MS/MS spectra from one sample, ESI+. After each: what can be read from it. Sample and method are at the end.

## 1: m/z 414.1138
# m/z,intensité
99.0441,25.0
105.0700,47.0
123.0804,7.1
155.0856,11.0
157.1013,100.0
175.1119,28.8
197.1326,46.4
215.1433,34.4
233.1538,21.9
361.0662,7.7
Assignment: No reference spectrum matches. Candidate ion formulas, none certain: C16H20N3O10+ (91% of fragment height); C12H26NNaO11P+ (100% of fragment height). Small ions: 157.1013 C12H13+, 155.0856 C12H11+, 123.0804 C8H11O+, 105.0700 C8H9+, 99.0441 C5H7O2+. RT = 500 s

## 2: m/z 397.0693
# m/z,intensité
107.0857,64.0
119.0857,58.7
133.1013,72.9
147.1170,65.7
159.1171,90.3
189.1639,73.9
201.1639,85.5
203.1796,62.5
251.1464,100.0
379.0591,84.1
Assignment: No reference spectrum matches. Formula: undetermined. Losses from the precursor: H2O to 379.0591. Small ions: 159.1171 C12H15+, 147.1170 C11H15+, 133.1013 C10H13+, 119.0857 C9H11+, 107.0857 C8H11+. RT = 509 s

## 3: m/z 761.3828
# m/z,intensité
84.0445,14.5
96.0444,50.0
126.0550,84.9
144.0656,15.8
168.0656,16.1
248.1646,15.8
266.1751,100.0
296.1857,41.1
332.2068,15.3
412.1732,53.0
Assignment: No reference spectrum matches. Formula: undetermined. Small ions: 168.0656 C8H10NO3+, 144.0656 C6H10NO3+, 126.0550 C6H8NO2+, 96.0444 C5H6NO+, 84.0445 C4H6NO+. RT = 519 s

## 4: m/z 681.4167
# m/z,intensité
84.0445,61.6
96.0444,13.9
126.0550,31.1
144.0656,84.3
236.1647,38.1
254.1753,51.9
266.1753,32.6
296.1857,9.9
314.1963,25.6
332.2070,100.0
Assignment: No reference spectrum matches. Candidate ion formulas, none certain: C32H61N2O13+ (100% of fragment height). Small ions: 144.0656 C6H10NO3+, 126.0550 C6H8NO2+, 96.0444 C5H6NO+, 84.0445 C4H6NO+. RT = 518 s

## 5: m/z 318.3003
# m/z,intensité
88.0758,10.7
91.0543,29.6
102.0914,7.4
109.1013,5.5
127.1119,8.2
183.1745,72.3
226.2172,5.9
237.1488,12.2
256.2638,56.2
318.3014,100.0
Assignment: Ion formula C18H40NO3+; adduct and structure open. (p = 0.98). RT = 513 s.
Peak formulas, by exact mass: 91.0543: C7H7+; 109.1013: C8H13+; 127.1119: C8H15O+; 256.2638: C16H34NO+ (C2H6O2 lost); 318.3014: C18H40NO3+ (precursor)

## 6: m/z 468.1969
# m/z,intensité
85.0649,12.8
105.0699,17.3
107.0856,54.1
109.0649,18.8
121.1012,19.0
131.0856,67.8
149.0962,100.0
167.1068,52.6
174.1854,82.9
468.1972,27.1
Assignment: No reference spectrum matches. Candidate ion formulas, none certain: C23H35NO5PS+ (93% of fragment height). Small ions: 174.1854 C10H24NO+, 149.0962 C10H13O+, 131.0856 C10H11+, 121.1012 C9H13+, 109.0649 C7H9O+, 107.0856 C8H11+, 105.0699 C8H9+, 85.0649 C5H9O+. RT = 509 s

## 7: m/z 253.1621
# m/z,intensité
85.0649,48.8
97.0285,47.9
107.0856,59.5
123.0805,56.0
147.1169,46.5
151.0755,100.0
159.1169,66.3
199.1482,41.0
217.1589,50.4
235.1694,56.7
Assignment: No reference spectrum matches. Formula: undetermined. Small ions: 147.1169 C11H15+, 123.0805 C8H11O+, 107.0856 C8H11+, 85.0649 C5H9O+. RT = 490 s

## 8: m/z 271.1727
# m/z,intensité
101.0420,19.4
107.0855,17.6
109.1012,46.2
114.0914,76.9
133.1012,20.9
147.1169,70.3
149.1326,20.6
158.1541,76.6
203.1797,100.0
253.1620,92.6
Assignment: Likely formula C15H26O2S ([M+H]+, ion C15H27O2S+). (p = 0.81). RT = 493 s.
Peak formulas, by exact mass: 101.0420: C5H9S+; 107.0855: C8H11+; 109.1012: C8H13+; 133.1012: C10H13+; 147.1169: C11H15+; 149.1326: C11H17+; 203.1797: C15H23+ (H4O2S lost); 253.1620: C15H25OS+ (H2O lost)

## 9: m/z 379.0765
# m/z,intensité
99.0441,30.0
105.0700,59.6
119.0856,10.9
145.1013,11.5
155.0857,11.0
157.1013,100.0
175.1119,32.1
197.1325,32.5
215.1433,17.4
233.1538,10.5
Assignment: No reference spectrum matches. Formula: undetermined. Small ions: 157.1013 C12H13+, 155.0857 C12H11+, 145.1013 C11H13+, 119.0856 C9H11+, 105.0700 C8H9+, 99.0441 C5H7O2+. RT = 496 s

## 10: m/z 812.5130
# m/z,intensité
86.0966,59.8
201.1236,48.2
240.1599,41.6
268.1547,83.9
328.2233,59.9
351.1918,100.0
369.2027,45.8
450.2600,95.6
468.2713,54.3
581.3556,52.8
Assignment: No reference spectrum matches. Formula: undetermined. Small ions: 86.0966 C5H12N+. RT = 514 s

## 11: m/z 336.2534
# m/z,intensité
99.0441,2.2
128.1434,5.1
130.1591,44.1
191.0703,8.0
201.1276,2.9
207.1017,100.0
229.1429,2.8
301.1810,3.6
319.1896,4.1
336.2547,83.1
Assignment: Tentative composition C20H34NO3+. (p = 0.85). RT = 507 s.
Peak formulas, by exact mass: 128.1434: C8H18N+; 130.1591: C8H20N+; 207.1017: C12H15O3+; 336.2547: C20H34NO3+ (precursor)

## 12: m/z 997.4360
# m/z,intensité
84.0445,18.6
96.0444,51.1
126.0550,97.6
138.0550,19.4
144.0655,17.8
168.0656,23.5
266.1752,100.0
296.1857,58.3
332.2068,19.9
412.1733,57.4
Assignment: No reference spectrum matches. Formula: undetermined. Small ions: 168.0656 C8H10NO3+, 144.0655 C6H10NO3+, 138.0550 C7H8NO2+, 126.0550 C6H8NO2+, 96.0444 C5H6NO+, 84.0445 C4H6NO+. RT = 509 s

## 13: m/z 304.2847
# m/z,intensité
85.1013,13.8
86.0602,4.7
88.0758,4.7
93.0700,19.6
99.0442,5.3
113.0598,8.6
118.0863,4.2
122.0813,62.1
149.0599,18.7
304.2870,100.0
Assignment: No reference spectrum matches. Candidate ion formulas, none certain: C17H38NO3+ (94% of fragment height). Assuming C17H38NO3+: main product ions: 122.0813 C4H12NO3+, 118.0863 C5H12NO2+, 113.0598 C6H9O2+, 99.0442 C5H7O2+, 93.0700 C7H9+, 88.0758 C4H10NO+, 86.0602 C4H8NO+, 85.1013 C6H13+. RT = 523 s

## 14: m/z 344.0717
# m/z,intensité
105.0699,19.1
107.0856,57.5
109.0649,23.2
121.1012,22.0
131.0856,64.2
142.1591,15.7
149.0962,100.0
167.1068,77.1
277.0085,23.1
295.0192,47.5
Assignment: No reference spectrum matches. Candidate ion formulas, none certain: C15H19ClNO4S+ (93% of fragment height). Small ions: 142.1591 C9H20N+, 131.0856 C10H11+, 121.1012 C9H13+, 109.0649 C7H9O+, 107.0856 C8H11+, 105.0699 C8H9+. RT = 489 s

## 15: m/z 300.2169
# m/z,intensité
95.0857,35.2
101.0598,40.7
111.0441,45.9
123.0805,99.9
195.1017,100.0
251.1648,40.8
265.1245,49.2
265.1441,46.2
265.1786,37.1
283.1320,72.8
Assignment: Tentative composition C16H30NO4+. (p = 0.88). RT = 517 s.
Peak formulas, by exact mass: 95.0857: C7H11+; 101.0598: C5H9O2+; 111.0441: C6H7O2+; 123.0805: C8H11O+; 251.1648: C15H23O3+ (CH7NO lost)

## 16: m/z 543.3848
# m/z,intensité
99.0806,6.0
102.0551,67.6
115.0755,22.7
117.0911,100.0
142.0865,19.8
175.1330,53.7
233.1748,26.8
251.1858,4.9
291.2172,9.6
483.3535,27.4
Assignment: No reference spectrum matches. Formula: undetermined. Small ions: 142.0865 C7H12NO2+, 117.0911 C6H13O2+, 115.0755 C6H11O2+, 102.0551 C4H8NO2+, 99.0806 C6H11O+. RT = 488 s

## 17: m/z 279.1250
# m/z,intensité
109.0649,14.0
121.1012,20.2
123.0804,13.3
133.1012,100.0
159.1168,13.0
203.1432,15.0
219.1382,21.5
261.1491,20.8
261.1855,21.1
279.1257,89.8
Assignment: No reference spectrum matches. Formula: undetermined. Small ions: 159.1168 C12H15+, 133.1012 C10H13+, 123.0804 C8H11O+, 121.1012 C9H13+, 109.0649 C7H9O+. RT = 503 s

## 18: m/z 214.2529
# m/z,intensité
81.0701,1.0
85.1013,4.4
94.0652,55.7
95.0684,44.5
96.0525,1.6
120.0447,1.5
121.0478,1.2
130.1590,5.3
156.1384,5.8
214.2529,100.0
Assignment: Ion formula C14H32N+; adduct and structure open. RT = 503 s

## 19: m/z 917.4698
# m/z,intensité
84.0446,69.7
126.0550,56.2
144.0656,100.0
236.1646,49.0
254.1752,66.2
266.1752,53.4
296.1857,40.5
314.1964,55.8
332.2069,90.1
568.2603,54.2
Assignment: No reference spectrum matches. Formula: undetermined. Small ions: 144.0656 C6H10NO3+, 126.0550 C6H8NO2+, 84.0446 C4H6NO+. RT = 506 s

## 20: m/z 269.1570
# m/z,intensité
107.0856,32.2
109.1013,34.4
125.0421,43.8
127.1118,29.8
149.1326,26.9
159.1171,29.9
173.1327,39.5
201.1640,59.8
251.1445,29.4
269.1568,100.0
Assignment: Likely formula C15H24O2S ([M+H]+, ion C15H25O2S+). (p = 0.71). RT = 508 s.
Peak formulas, by exact mass: 107.0856: C8H11+; 109.1013: C8H13+; 125.0421: C7H9S+; 127.1118: C8H15O+; 149.1326: C11H17+; 159.1171: C12H15+; 173.1327: C13H17+ (C2H8O2S lost); 201.1640: C15H21+ (H4O2S lost); 269.1568: C15H25O2S+ (precursor)

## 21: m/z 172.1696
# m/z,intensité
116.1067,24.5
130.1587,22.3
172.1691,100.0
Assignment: Likely formula C10H21NO ([M+H]+, ion C10H22NO+). (p = 0.99). RT = 507 s.
Peak formulas, by exact mass: 116.1067: C6H14NO+ (C4H8 lost); 130.1587: C8H20N+ (C2H2O lost); 172.1691: C10H22NO+ (precursor)
Structure candidates for C10H21NO [M+H]+, most likely first: 0.39 N,N-Dibutylacetamide, CCCCN(CCCC)C(C)=O; 0.61 not listed

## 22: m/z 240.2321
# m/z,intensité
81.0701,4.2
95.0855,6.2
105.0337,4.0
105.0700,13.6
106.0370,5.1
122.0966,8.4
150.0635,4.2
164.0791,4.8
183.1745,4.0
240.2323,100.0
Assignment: Tentative composition C15H30NO+. (p = 0.72). RT = 511 s.
Peak formulas, by exact mass: 81.0701: C6H9+; 95.0855: C7H11+; 105.0700: C8H9+; 122.0966: C8H12N+; 183.1745: C12H23O+ (C3H7N lost); 240.2323: C15H30NO+ (precursor)

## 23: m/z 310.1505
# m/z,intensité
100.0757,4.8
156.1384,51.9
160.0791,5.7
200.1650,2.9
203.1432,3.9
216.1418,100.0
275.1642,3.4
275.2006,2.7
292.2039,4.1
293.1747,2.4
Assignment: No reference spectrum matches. Candidate ion formulas, none certain: C13H28NO3S2+ (75% of fragment height). RT = 490 s

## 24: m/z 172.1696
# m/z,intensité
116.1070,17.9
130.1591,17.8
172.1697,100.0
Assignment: Likely formula C10H21NO ([M+H]+, ion C10H22NO+). Class: Carboxylic acids and derivatives. (p = 0.99). RT = 513 s.
Peak formulas, by exact mass: 116.1070: C6H14NO+ (C4H8 lost); 130.1591: C8H20N+ (C2H2O lost); 172.1697: C10H22NO+ (precursor)
Structure candidates for C10H21NO [M+H]+, most likely first: 0.39 N,N-Dibutylacetamide, CCCCN(CCCC)C(C)=O; 0.61 not listed

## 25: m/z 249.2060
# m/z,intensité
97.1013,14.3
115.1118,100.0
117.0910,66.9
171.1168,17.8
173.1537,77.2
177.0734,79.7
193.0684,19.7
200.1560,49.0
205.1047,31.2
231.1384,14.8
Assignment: Likely formula C13H28O4 ([M+H]+, ion C13H29O4+). (p = 0.88). RT = 494 s.
Peak formulas, by exact mass: 97.1013: C7H13+; 115.1118: C7H15O+; 117.0910: C6H13O2+; 173.1537: C10H21O2+ (C3H8O2 lost)

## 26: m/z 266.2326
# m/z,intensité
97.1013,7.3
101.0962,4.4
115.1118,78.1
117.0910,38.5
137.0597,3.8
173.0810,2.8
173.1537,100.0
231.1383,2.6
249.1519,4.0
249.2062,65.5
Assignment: Likely Tri(propylene glycol) butyl ether, CCCCOCC(C)OCC(C)OCC(C)O (C13H28O4, [M+NH4]+). Class: Organooxygen compounds. (p = 0.70). RT = 492 s.
Peak formulas, by exact mass: 97.1013: C7H13+; 101.0962: C6H13O+; 115.1118: C7H15O+ (*C(C)COCCCC); 117.0910: C6H13O2+ (*CC(C)OCC(C)O); 173.1537: C10H21O2+ (*C(C)COC(C)COCCCC); 249.2062: C13H29O4+ (NH3 lost)
Structure candidates for C13H28O4 [M+NH4]+, most likely first: 0.70 Tri(propylene glycol) butyl ether, CCCCOCC(C)OCC(C)OCC(C)O; 0.08 3-[3-(3-butoxypropoxy)propoxy]propan-1-ol, CCCCOCCCOCCCOCCCO; 0.22 not listed

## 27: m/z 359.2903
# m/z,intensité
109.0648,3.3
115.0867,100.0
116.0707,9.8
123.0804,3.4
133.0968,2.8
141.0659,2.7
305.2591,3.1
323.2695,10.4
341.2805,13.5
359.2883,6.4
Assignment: Likely 3-hydroxytetradecanoyl ornithine, CCCCCCCCCCCC(O)CC(=O)NC(CCCN)C(=O)O or a close isomer (C19H38N2O4, [M+H]+). Class: Carboxylic acids and derivatives. (p = 0.71). RT = 495 s.
Peak formulas, by exact mass: 115.0867: C5H11N2O+; 116.0707: C5H10NO2+; 323.2695: C19H35N2O2+ (2 H2O lost); 341.2805: C19H37N2O3+ (H2O lost); 359.2883: C19H39N2O4+ (precursor)
Structure candidates for C19H38N2O4 [M+H]+, most likely first: 0.71 3-hydroxytetradecanoyl ornithine, CCCCCCCCCCCC(O)CC(=O)NC(CCCN)C(=O)O; 0.29 not listed

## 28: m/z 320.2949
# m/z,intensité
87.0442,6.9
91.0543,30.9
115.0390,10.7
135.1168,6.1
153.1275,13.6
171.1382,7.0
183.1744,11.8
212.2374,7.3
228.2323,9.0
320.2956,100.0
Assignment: Likely formula C21H38NO ([M]+, ion C21H38NO+). Class: Benzene and substituted derivatives. (p = 0.82). RT = 491 s.
Peak formulas, by exact mass: 91.0543: C7H7+; 135.1168: C10H15+; 153.1275: C10H17O+; 183.1744: C12H23O+; 212.2374: C14H30N+; 228.2323: C14H30NO+ (C7H8 lost); 320.2956: C21H38NO+ (precursor)
Structure candidates for C21H38NO [M]+, most likely first: 0.14 benzyl-(2-hydroxydodecyl)-dimethylazanium, CCCCCCCCCCC(O)C[N+](C)(C)Cc1ccccc1; 0.86 not listed

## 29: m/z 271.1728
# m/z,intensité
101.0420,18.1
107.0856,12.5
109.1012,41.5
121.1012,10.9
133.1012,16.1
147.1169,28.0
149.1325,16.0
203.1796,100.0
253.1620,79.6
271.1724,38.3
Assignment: Tentative composition C15H27O2S+. A better scan would help confirm this. (p = 0.90). RT = 520 s.
Peak formulas, by exact mass: 101.0420: C5H9S+; 107.0856: C8H11+; 109.1012: C8H13+; 121.1012: C9H13+; 133.1012: C10H13+; 147.1169: C11H15+; 149.1325: C11H17+; 203.1796: C15H23+ (H4O2S lost); 253.1620: C15H25OS+ (H2O lost); 271.1724: C15H27O2S+ (precursor)

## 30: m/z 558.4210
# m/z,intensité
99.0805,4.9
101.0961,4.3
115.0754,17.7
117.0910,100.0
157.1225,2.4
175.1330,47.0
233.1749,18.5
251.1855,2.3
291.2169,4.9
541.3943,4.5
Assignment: [M+NH4]+ of C27H56O10; best candidate, uncertain: PPG (9), CC(O)COC(C)COC(C)COC(C)COC(C)COC(C)COC(C)COC(C)COC(C)CO. (p = 0.67). RT = 518 s.
Peak formulas, by exact mass: 99.0805: C6H11O+; 101.0961: C6H13O+; 115.0754: C6H11O2+; 117.0910: C6H13O2+; 175.1330: C9H19O3+; 233.1749: C12H25O4+; 291.2169: C15H31O5+; 541.3943: C27H57O10+ (NH3 lost)
Structure candidates for C27H56O10 [M+NH4]+, most likely first: 0.67 PPG (9), CC(O)COC(C)COC(C)COC(C)COC(C)COC(C)COC(C)COC(C)COC(C)CO; 0.33 not listed

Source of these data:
Source given for the study: environmental samples
Instrument: Q Exactive
Study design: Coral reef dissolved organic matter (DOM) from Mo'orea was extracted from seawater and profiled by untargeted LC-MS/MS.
Setting: coral reef, Mo'orea
Material: seawater DOM (PPL extract)
Method: Q Exactive LC-MS/MS, PPL extract
Study: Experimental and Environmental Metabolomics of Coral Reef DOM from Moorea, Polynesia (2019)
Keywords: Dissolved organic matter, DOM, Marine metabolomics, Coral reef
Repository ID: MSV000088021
